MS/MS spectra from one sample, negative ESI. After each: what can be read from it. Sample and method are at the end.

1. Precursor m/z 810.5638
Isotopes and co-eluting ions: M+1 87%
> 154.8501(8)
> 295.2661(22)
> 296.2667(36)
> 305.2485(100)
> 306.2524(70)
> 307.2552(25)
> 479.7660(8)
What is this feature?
Tentative composition C45H81NO9P-. Observed at 826 s. CE 30.

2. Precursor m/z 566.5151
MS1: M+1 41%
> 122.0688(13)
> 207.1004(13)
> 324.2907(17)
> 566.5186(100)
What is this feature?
Composition C35H68NO4-; not identified further. This scan alone may not settle the call. Observed at 827 s. CE 30.

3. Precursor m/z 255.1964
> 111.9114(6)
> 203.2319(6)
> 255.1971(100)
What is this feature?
Tentative composition C15H27O3-. This scan alone may not settle the call. The spectrum may be mixed. Observed at 827 s. CE 30.

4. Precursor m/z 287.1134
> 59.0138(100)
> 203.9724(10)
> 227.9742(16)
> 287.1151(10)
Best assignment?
Tentative composition C13H19O7-. The spectrum may be mixed. Observed at 827 s. CE 30.
Assigned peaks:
  m/z 59.0138 C2H3O2-
  m/z 287.1151 C13H19O7- precursor

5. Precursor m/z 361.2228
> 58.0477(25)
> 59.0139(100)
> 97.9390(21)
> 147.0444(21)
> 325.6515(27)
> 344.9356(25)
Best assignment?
Tentative composition C18H33O7-. The spectrum may be mixed. Observed at 826 s. CE 30.
Assigned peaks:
  m/z 59.0139 C2H3O2-
  m/z 147.0444 C9H7O2-

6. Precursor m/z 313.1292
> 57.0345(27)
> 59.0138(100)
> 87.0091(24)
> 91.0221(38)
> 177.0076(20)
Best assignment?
Tentative composition C15H21O7-. This scan alone may not settle the call. The spectrum may be mixed. Observed at 827 s. CE 30.
Assigned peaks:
  m/z 57.0345 C3H5O-
  m/z 59.0138 C2H3O2-
  m/z 87.0091 C3H3O3-

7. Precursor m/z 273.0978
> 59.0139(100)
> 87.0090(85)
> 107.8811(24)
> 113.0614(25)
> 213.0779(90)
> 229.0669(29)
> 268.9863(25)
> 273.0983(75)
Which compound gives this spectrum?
Composition C12H17O7-; not identified further. This scan alone may not settle the call. The spectrum may be mixed. Observed at 828 s. CE 30.
Assigned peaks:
  m/z 59.0139 C2H3O2-
  m/z 87.0090 C3H3O3-
  m/z 113.0614 C6H9O2-
  m/z 273.0983 C12H17O7- precursor

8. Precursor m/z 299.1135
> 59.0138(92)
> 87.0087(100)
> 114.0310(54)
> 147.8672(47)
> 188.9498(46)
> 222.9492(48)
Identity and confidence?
Tentative composition C14H19O7-. This scan alone may not settle the call. The spectrum may be mixed. Observed at 827 s. CE 30.

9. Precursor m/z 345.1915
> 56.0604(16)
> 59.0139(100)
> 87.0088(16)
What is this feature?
Tentative composition C17H29O7-. The spectrum may be mixed. Observed at 826 s. CE 30.
Assigned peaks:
  m/z 59.0139 C2H3O2-
  m/z 87.0088 C3H3O3-

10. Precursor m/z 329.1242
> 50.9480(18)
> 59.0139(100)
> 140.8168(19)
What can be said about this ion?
Composition C15H21O8-; not identified further. This scan alone may not settle the call. The spectrum may be mixed. Observed at 828 s. CE 30.
Assigned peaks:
  m/z 59.0139 C2H3O2-

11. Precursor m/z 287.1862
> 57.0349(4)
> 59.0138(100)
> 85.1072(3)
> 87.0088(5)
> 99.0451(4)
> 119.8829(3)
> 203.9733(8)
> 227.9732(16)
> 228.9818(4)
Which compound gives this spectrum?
Tentative composition C15H27O5-. Another ion of the same compound would help confirm this. The spectrum may be mixed. Observed at 826 s. CE 30.
Assigned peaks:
  m/z 59.0138 C2H3O2-
  m/z 87.0088 C3H3O3-

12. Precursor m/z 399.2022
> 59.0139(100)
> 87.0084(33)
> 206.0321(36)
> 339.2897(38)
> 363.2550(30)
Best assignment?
Tentative composition C20H31O8-. The spectrum may be mixed. Observed at 828 s. CE 30.
Assigned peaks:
  m/z 59.0139 C2H3O2-
  m/z 87.0084 C3H3O3-

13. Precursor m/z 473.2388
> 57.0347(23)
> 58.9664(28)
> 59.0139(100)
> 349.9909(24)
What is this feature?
Tentative composition C23H37O10-. This scan alone may not settle the call. The spectrum may be mixed. Observed at 828 s. CE 30.
Assigned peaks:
  m/z 57.0347 C3H5O-
  m/z 59.0139 C2H3O2-

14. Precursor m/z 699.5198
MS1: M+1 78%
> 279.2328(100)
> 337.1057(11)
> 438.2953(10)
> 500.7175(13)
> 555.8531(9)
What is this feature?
Tentative composition C43H71O7-. Observed at 827 s. CE 30.
Assigned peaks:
  m/z 279.2328 C18H31O2-

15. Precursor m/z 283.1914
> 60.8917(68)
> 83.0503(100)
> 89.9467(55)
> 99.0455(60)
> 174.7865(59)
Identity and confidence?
Tentative composition C16H27O4-. The spectrum may be mixed. Observed at 828 s. CE 30.

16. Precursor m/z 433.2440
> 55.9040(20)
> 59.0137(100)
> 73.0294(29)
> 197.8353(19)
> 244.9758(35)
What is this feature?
Tentative composition C21H37O9-. Another ion of the same compound would help confirm this. The spectrum may be mixed. Observed at 828 s. CE 30.
Assigned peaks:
  m/z 59.0137 C2H3O2-
  m/z 73.0294 C3H5O2-

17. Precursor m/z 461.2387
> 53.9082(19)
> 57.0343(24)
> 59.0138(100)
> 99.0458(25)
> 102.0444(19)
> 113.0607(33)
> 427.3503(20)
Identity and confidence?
Tentative composition C22H37O10-. The spectrum may be mixed. Observed at 827 s. CE 30.
Assigned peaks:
  m/z 57.0343 C3H5O-
  m/z 59.0138 C2H3O2-
  m/z 99.0458 C5H7O2-
  m/z 113.0607 C6H9O2-

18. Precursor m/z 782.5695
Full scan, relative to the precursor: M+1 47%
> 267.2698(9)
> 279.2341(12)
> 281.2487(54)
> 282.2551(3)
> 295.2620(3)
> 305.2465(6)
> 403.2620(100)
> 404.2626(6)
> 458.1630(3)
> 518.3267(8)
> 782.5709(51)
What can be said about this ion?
C44H81NO8P-; most likely C44H82NO8P as [M-H]-. No structure assigned. Class: Glycerophospholipids. Observed at 828 s. CE 30.
Assigned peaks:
  m/z 267.2698 C18H35O-
  m/z 281.2487 C18H33O2-
  m/z 403.2620 C21H40O5P-
  m/z 782.5709 C44H81NO8P- precursor

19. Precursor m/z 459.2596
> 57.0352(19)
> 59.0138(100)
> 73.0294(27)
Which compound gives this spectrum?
Tentative composition C23H39O9-. This scan alone may not settle the call. The spectrum may be mixed. Observed at 826 s. CE 30.
Assigned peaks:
  m/z 57.0352 C3H5O-
  m/z 59.0138 C2H3O2-
  m/z 73.0294 C3H5O2-

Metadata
Organism or sample type: Caenorhabditis elegans
Acquired on: Thermo Orbitrap ID-X Tribrid
Sample metadata: genotype: wild type; medium: NGM plates with OP50, 51 mM NaCl; time: day 1 adult; method: negative mode lipidomics, C18; material: whole worms (day 1 adults); sample source: C.Elegans tissue
Title: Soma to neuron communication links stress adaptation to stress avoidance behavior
